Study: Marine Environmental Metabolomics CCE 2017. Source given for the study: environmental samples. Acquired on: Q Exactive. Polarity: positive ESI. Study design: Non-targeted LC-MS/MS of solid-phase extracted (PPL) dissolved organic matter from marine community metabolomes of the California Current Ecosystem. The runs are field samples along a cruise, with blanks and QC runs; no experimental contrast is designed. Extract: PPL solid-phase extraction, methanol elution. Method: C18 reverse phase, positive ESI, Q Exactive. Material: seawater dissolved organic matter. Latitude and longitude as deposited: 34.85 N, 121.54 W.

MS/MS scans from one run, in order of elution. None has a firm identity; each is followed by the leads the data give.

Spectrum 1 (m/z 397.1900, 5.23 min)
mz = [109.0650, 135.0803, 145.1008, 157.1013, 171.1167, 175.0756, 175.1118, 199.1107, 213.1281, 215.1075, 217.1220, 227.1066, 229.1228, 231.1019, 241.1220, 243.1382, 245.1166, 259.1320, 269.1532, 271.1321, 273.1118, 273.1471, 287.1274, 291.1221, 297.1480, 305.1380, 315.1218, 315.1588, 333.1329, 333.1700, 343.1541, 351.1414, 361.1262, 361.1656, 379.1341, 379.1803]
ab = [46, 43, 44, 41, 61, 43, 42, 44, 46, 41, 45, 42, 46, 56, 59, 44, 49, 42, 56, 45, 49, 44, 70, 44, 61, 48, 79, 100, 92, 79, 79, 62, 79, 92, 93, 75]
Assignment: Reads as calcium adduct ion (CaC16H36NO5Cl+). Confidence 0.58.

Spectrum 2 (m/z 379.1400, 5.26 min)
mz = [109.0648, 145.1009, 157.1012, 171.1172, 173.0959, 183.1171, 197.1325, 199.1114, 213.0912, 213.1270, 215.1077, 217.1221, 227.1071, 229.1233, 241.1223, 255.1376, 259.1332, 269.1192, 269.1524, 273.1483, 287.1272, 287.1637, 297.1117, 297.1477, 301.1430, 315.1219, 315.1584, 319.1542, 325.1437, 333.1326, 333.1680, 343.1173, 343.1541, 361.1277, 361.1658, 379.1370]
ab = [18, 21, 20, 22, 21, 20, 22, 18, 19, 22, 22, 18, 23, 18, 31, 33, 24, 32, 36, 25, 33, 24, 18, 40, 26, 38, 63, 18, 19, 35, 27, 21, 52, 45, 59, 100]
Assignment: Composition C19H23O8+; not identified further. Confidence 0.98.
Assigned peaks: 109.0648 C7H9O+; 145.1009 C11H13+; 171.1172 C13H15+; 173.0959 C12H13O+; 183.1171 C14H15+; 197.1325 C15H17+; 199.1114 C14H15O+; 213.0912 C14H13O2+; 213.1270 C15H17O+; 215.1077 C14H15O2+; 217.1221 C14H17O2+; 227.1071 C15H15O2+; 229.1233 C15H17O2+; 241.1223 C16H17O2+; 255.1376 C17H19O2+; 259.1332 C16H19O3+; 273.1483 C17H21O3+; 287.1272 C17H19O4+ (loss of C2H4O4); 297.1117 C18H17O4+ (loss of CH6O4); 301.1430 C18H21O4+ (loss of CH2O4); 315.1219 C18H19O5+ (loss of CH2O2 + H2O); 333.1326 C18H21O6+ (loss of CH2O2); 343.1173 C19H19O6+ (loss of 2 H2O); 361.1277 C19H21O7+ (loss of H2O); 379.1370 C19H23O8+ precursor

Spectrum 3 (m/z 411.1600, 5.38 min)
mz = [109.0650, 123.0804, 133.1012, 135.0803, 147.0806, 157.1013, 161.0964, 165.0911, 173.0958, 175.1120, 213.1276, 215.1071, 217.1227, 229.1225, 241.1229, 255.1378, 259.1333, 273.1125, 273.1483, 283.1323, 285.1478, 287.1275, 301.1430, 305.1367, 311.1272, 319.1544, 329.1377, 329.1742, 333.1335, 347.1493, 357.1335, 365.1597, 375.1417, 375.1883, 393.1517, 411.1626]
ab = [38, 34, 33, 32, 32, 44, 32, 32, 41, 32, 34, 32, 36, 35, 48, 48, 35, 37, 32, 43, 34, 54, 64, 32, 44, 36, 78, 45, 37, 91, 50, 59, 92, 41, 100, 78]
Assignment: Reads as metal adduct ion. Confidence 0.66.

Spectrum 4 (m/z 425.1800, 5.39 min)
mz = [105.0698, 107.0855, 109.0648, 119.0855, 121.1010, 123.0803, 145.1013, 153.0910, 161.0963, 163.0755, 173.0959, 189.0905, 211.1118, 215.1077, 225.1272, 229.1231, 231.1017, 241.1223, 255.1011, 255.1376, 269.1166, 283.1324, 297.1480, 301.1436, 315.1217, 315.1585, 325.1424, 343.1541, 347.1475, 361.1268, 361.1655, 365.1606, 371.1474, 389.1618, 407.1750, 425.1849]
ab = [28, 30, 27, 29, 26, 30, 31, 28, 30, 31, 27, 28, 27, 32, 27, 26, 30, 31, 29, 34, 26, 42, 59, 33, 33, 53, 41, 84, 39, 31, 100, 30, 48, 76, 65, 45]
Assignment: Ion C21H29O9+, likely [M+H]+ of C21H28O9; structure open. Confidence 0.89.
Assigned peaks: 105.0698 C8H9+; 107.0855 C8H11+; 109.0648 C7H9O+; 119.0855 C9H11+; 121.1010 C9H13+; 123.0803 C8H11O+; 145.1013 C11H13+; 153.0910 C9H13O2+; 161.0963 C11H13O+; 163.0755 C10H11O2+; 173.0959 C12H13O+; 189.0905 C12H13O2+; 211.1118 C15H15O+; 215.1077 C14H15O2+; 225.1272 C16H17O+; 229.1231 C15H17O2+; 231.1017 C14H15O3+; 241.1223 C16H17O2+; 255.1376 C17H19O2+; 283.1324 C18H19O3+; 297.1480 C19H21O3+; 301.1436 C18H21O4+; 315.1585 C19H23O4+; 343.1541 C20H23O5+ (loss of CH6O4); 361.1655 C20H25O6+ (loss of CH2O2 + H2O); 365.1606 C19H25O7+ (loss of C2H4O2); 425.1849 C21H29O9+ precursor

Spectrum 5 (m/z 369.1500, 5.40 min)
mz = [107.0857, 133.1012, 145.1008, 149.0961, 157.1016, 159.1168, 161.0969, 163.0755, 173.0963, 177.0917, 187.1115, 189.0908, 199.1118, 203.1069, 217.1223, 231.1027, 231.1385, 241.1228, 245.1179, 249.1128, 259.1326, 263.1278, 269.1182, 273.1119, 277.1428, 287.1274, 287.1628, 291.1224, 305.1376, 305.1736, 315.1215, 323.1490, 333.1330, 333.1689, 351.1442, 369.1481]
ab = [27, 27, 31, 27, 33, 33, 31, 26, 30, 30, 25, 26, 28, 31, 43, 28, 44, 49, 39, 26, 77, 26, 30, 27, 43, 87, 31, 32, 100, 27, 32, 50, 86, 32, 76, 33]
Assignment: Low-mass fragments fit 159.1168 C12H15+, 149.0961 C10H13O+, 145.1008 C11H13+, 133.1012 C10H13+, 107.0857 C8H11+.

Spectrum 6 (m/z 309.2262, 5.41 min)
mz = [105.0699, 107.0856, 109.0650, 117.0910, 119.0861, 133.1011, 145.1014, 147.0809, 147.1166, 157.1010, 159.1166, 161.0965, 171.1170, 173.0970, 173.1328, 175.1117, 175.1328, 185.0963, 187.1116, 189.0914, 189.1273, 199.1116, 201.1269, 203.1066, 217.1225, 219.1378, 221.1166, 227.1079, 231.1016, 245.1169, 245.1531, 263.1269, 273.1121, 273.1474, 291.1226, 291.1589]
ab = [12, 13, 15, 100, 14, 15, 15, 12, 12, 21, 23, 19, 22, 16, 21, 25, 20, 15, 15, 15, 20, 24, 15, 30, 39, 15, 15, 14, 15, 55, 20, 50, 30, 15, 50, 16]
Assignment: Ion C15H33O6+, likely [M+H]+ of C15H32O6; structure open. Some main peaks are unassigned, so the spectrum may be mixed.

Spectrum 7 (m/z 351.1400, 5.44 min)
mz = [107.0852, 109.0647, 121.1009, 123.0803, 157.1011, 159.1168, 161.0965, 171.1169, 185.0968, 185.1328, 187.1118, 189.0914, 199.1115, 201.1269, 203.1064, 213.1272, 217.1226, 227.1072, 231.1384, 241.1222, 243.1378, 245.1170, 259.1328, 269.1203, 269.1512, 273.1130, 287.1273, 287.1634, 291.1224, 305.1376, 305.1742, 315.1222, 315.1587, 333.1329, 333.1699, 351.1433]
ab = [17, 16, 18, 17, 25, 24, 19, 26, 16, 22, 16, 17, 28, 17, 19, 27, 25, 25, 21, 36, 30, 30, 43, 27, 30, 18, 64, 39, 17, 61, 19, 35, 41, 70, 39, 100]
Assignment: Low-mass fragments fit 171.1169 C13H15+, 159.1168 C12H15+, 123.0803 C8H11O+, 121.1009 C9H13+, 109.0647 C7H9O+, 107.0852 C8H11+.

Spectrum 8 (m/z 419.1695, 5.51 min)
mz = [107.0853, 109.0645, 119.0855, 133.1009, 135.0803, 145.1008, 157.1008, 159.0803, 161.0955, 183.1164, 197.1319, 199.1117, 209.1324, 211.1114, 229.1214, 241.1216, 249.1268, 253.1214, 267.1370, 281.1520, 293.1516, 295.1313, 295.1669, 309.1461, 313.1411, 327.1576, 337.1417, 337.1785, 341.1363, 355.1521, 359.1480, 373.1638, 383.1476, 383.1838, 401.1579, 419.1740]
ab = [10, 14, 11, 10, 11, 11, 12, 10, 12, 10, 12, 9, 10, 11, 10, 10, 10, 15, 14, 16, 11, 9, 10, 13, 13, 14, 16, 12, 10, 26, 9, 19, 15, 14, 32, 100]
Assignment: Mass differences fit 2 H2O to 383.1476, CH2O2 to 373.1638, C2H4O2 to 359.1480. Low-mass fragments fit 145.1008 C11H13+, 135.0803 C9H11O+, 133.1009 C10H13+, 119.0855 C9H11+, 109.0645 C7H9O+, 107.0853 C8H11+.

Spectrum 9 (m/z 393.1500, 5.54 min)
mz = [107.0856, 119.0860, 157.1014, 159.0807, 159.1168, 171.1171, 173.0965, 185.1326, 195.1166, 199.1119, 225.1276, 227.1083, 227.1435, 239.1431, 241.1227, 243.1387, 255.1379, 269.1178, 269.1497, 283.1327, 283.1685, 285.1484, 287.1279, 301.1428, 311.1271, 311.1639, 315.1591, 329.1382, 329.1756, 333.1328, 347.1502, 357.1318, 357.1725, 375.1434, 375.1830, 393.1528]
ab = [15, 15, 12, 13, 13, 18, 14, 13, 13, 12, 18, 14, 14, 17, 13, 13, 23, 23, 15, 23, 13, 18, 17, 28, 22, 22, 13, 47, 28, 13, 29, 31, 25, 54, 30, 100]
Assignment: Reads as calcium adduct ion (CaC15H31NO6S+). Confidence 0.52.

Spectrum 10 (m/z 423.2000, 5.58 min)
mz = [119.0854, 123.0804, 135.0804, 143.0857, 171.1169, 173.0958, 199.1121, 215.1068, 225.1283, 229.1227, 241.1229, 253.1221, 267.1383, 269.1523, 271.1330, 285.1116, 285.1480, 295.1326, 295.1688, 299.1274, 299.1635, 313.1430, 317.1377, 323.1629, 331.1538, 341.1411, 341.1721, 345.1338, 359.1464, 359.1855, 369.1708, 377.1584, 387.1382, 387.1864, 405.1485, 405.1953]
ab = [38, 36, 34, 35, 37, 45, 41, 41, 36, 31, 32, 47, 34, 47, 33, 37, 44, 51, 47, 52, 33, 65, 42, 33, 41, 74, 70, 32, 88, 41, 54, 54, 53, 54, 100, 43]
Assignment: Best ion formula, uncertain: C22H31O8+. This ion alone may not settle the call. Confidence 0.65.
Assigned peaks: 119.0854 C9H11+; 123.0804 C8H11O+; 135.0804 C9H11O+; 143.0857 C11H11+; 171.1169 C13H15+; 173.0958 C12H13O+; 199.1121 C14H15O+; 215.1068 C14H15O2+; 225.1283 C16H17O+; 229.1227 C15H17O2+; 241.1229 C16H17O2+; 271.1330 C17H19O3+; 285.1480 C18H21O3+; 295.1326 C19H19O3+; 295.1688 C20H23O2+; 299.1635 C19H23O3+; 313.1430 C19H21O4+; 317.1377 C18H21O5+; 331.1538 C19H23O5+ (loss of C3H8O3); 345.1338 C19H21O6+ (loss of C3H10O2); 359.1855 C21H27O5+ (loss of CH2O2 + H2O); 369.1708 C22H25O5+ (loss of 3 H2O)

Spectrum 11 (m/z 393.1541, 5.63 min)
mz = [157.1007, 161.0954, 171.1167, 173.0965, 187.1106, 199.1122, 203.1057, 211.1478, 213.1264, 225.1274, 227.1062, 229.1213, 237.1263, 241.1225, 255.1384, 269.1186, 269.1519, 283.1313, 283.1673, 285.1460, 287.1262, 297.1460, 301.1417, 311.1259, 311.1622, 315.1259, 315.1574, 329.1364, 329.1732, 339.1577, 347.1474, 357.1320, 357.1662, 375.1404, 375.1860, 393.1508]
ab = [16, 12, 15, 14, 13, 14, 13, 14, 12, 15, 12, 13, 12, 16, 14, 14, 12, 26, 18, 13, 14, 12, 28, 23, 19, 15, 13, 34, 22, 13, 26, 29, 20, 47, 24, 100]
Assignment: Low-mass fragments fit 171.1167 C13H15+.

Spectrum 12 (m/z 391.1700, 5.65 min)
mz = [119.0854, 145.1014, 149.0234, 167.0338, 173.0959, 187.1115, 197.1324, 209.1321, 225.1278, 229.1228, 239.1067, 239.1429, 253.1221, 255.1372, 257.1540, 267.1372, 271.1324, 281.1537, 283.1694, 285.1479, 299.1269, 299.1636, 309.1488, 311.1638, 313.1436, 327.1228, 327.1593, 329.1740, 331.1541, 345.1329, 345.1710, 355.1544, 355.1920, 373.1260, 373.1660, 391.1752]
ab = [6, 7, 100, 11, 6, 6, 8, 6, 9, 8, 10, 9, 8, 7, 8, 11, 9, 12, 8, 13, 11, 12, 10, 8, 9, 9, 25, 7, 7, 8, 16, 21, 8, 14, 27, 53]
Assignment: Low-mass fragments fit 145.1014 C11H13+, 119.0854 C9H11+.

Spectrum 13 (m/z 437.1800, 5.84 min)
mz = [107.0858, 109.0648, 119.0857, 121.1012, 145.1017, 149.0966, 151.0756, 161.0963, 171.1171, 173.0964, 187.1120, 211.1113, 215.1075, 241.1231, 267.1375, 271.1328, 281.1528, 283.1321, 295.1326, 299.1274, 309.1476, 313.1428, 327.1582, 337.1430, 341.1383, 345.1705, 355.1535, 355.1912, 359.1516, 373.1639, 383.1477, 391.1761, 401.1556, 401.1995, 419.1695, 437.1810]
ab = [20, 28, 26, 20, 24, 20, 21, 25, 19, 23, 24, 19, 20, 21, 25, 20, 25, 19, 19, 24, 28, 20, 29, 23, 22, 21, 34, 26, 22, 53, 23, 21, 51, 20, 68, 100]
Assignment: Ion C22H29O9+, likely [M+H]+ of C22H28O9; structure open. Confidence 0.85.
Assigned peaks: 107.0858 C8H11+; 109.0648 C7H9O+; 119.0857 C9H11+; 121.1012 C9H13+; 145.1017 C11H13+; 149.0966 C10H13O+; 151.0756 C9H11O2+; 161.0963 C11H13O+; 171.1171 C13H15+; 173.0964 C12H13O+; 187.1120 C13H15O+; 211.1113 C15H15O+; 215.1075 C14H15O2+; 241.1231 C16H17O2+; 267.1375 C18H19O2+; 271.1328 C17H19O3+; 283.1321 C18H19O3+; 295.1326 C19H19O3+; 299.1274 C18H19O4+; 313.1428 C19H21O4+; 327.1582 C20H23O4+; 337.1430 C21H21O4+; 341.1383 C20H21O5+ (loss of C2H8O4); 345.1705 C20H25O5+ (loss of C2H4O4); 355.1535 C21H23O5+ (loss of CH6O4); 373.1639 C21H25O6+ (loss of CH2O2 + H2O); 391.1761 C21H27O7+ (loss of CH2O2); 419.1695 C22H27O8+ (loss of H2O); 437.1810 C22H29O9+ precursor

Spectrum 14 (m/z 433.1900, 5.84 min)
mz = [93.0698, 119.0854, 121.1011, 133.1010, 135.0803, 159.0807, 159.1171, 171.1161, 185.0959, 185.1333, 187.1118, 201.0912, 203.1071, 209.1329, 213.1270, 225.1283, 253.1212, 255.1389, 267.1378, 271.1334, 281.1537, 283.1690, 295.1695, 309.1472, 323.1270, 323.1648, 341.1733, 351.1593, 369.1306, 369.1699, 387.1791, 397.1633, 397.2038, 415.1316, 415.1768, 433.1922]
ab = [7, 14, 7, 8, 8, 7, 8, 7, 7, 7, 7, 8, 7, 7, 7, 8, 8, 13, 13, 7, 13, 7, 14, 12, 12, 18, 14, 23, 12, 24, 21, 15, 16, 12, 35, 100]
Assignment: Low-mass fragments fit 159.1171 C12H15+, 135.0803 C9H11O+, 133.1010 C10H13+, 121.1011 C9H13+, 119.0854 C9H11+, 93.0698 C7H9+.

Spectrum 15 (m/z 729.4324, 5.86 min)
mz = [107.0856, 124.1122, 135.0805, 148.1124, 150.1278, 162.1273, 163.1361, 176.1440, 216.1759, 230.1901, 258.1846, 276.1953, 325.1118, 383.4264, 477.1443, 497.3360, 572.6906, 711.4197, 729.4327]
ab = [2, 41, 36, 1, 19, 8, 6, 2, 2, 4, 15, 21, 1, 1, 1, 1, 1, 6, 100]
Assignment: Best ion formula, uncertain: C40H61N2O10+. Confidence 0.56.
Assigned peaks: 107.0856 C8H11+; 124.1122 C8H14N+; 135.0805 C9H11O+; 150.1278 C10H16N+; 162.1273 C11H16N+; 163.1361 C11H17N+•; 176.1440 C12H18N+; 230.1901 C16H24N+; 258.1846 C17H24NO+; 276.1953 C17H26NO2+; 711.4197 C40H59N2O9+ (loss of H2O); 729.4327 C40H61N2O10+ precursor
